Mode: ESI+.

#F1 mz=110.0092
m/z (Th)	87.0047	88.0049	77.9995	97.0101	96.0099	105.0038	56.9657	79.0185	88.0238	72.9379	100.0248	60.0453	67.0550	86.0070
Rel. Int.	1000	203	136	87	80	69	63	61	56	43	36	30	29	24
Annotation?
Reads as magnesium adduct ion (MgC3H4NO2+). (p = 0.94). Observed at 3.6 min.

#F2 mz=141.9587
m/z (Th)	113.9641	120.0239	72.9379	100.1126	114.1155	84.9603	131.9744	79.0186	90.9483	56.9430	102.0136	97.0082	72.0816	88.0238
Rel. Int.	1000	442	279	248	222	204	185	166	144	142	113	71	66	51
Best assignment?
Likely inorganic or metal-containing ion. (p = 0.80). Observed at 3.7 min.

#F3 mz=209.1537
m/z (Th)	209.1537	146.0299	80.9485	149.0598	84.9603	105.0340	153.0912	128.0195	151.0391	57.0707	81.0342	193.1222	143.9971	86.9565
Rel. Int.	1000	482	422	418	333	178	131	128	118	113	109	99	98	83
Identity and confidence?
The ion is C13H21O2+. This scan alone may not settle the call. Some main peaks are unassigned, so the spectrum may be mixed. Observed at 3.7 min.

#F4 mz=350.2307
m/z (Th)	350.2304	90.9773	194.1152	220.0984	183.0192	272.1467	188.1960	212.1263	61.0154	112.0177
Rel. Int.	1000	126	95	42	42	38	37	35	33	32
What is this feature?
Best ion formula, uncertain: C18H33NNaO4+. Observed at 3.7 min.

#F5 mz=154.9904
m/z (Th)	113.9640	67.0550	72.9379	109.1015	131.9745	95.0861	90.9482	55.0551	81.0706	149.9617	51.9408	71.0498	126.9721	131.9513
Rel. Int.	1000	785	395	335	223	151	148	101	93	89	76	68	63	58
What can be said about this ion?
Reads as iron adduct ion (FeC4H7N2O+). (p = 0.94). Observed at 3.7 min.

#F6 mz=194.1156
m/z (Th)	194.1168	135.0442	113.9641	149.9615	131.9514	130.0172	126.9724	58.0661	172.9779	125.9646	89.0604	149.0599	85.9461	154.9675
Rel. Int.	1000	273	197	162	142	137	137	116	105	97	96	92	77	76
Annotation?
Likely inorganic or metal-containing ion. This scan alone may not settle the call. (p = 0.77). Observed at 3.7 min.

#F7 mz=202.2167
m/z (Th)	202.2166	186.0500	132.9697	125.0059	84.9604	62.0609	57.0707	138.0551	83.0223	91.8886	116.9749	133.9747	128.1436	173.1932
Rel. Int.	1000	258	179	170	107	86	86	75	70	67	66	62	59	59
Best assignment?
Best ion formula, uncertain: C12H28NO+. Observed at 3.7 min.

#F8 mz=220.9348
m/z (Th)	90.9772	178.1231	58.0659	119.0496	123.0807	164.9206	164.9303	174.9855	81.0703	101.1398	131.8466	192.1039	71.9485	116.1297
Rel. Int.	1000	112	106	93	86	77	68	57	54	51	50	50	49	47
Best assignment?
Likely inorganic or metal-containing ion. This scan alone may not settle the call. (p = 0.78). Observed at 3.6 min.

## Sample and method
MS platform: Q Exactive
Study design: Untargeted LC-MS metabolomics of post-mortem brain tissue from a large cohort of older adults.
Run type: blank
Study: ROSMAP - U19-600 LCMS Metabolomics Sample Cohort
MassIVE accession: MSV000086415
